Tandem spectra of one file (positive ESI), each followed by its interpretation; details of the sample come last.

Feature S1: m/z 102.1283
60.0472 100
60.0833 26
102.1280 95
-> Best ion formula, uncertain: C6H16N+. It comes off at 3.4 min.

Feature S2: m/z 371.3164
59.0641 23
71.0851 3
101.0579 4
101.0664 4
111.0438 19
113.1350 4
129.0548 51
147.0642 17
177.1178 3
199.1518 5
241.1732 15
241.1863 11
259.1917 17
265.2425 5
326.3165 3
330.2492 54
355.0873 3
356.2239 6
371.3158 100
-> Best ion formula, uncertain: C22H43O4+. A better scan would help confirm this. It comes off at 3.3 min.

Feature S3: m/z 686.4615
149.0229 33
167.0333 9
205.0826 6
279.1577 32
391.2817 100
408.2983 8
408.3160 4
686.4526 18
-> Best ion formula, uncertain: C40H64NO8+. This ion alone may not settle the call. It comes off at 3.4 min.

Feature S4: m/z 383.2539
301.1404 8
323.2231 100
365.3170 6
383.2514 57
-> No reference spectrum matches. Formula candidates: C20H35N2O5+ (score 0.13, explains 57%). It comes off at 3.2 min.

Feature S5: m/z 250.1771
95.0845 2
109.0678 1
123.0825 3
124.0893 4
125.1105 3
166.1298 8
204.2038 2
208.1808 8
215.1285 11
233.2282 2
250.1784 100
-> Composition C13H25NNaO2+; not identified further. This ion alone may not settle the call. It comes off at 3.3 min.

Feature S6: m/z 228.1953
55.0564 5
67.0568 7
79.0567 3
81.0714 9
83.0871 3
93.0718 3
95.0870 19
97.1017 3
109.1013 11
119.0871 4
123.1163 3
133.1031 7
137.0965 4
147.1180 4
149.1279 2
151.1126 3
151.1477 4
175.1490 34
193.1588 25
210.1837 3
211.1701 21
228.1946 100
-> Composition C13H26NO2+; not identified further. Likely class: Fatty Acyls. A better scan would help confirm this. It comes off at 3.3 min.
Peak assignments: 228.1946 C13H26NO2+ precursor | 211.1701 C13H23O2+ (loss of NH3) | 193.1588 C13H21O+ (loss of H2O + NH3) | 175.1490 C13H19+ (loss of 2 H2O + NH3) | 151.1477 C11H19+ (loss of C2H7NO2) | 151.1126 C10H15O+ (loss of C3H11NO) | 123.1163 C9H15+ | 109.1013 C8H13+ | 97.1017 C7H13+

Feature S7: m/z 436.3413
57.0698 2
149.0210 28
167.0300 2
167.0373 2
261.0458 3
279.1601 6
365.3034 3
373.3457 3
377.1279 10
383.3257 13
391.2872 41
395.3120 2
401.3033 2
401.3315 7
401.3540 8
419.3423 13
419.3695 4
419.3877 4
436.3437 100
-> Composition C26H46NO4+; not identified further. A better scan would help confirm this. It comes off at 3.4 min.

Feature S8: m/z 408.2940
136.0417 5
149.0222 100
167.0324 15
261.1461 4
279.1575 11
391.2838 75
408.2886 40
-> Best ion formula, uncertain: C24H42NO2S+. A better scan would help confirm this. Some main peaks are unassigned, so the spectrum may be mixed. It comes off at 3.4 min.

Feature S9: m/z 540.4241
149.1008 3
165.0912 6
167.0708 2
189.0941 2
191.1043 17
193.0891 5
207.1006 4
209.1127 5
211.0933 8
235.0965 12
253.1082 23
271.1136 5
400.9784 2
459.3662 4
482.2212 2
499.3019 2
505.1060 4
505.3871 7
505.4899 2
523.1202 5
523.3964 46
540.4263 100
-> Best ion formula, uncertain: C31H58NO6+. It comes off at 3.3 min.
Peak assignments: 540.4263 C31H58NO6+ precursor | 523.3964 C31H55O6+ (loss of NH3) | 505.3871 C31H53O5+ (loss of H2O + NH3) | 459.3662 C26H51O6+ (loss of C5H7N) | 253.1082 C13H17O5+ | 235.0965 C13H15O4+ | 207.1006 C12H15O3+ | 193.0891 C14H11N+• | 167.0708 C9H11O3+ | 165.0912 C10H13O2+

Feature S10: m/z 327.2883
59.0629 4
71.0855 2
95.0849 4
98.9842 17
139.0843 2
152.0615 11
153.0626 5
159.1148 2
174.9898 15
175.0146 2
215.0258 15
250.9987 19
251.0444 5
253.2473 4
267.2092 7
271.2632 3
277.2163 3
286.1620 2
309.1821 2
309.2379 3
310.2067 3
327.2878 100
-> Best ion formula, uncertain: C20H39O3+. This ion alone may not settle the call. It comes off at 3.3 min.

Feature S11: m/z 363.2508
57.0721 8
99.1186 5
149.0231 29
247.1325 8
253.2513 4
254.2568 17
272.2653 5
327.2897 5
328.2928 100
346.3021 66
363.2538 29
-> Best ion formula, uncertain: C22H35O4+. Some main peaks are unassigned, so the spectrum may be mixed. It comes off at 3.2 min.

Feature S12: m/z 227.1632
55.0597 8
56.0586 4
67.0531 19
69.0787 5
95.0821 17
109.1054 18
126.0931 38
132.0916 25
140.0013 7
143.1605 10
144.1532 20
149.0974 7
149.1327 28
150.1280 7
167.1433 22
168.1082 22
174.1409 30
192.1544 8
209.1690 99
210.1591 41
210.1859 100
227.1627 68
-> Best ion formula, uncertain: C13H23O3+. This ion alone may not settle the call. It comes off at 3.3 min.

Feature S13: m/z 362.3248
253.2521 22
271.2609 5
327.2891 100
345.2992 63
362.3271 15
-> Likely the lipid MG 17:0 (C20H40O4, [M+NH4]+). It comes off at 3.2 min.
Peak assignments: 362.3271 C20H44NO4+ precursor | 345.2992 C20H41O4+ (loss of NH3) | 327.2891 C20H39O3+ (loss of H2O + NH3) | 253.2521 C17H33O+

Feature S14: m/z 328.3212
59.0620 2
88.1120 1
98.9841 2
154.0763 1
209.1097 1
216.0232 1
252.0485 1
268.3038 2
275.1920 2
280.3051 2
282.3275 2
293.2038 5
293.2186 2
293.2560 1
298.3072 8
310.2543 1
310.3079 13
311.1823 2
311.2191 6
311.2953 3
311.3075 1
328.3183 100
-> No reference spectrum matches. No formula scored well. Losses from the precursor: NH3 to 311.2953. Low-mass fragments fit 88.1120 C5H14N+. It comes off at 3.3 min.

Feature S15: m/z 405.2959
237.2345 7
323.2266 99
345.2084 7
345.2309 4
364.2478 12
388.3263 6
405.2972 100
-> Best ion formula, uncertain: C23H42NaO4+. This ion alone may not settle the call. It comes off at 3.3 min.

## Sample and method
Species: Homo sapiens
Strain: HuH-7_Lok
Treatment: BSA-oleic acid
Medium: delipidated serum DMEM
Dose: 200 uM
Genotype: LOC antisense knockdown
Time: 24 hours
Method: positive mode QTOF
Material: cells
Dataset: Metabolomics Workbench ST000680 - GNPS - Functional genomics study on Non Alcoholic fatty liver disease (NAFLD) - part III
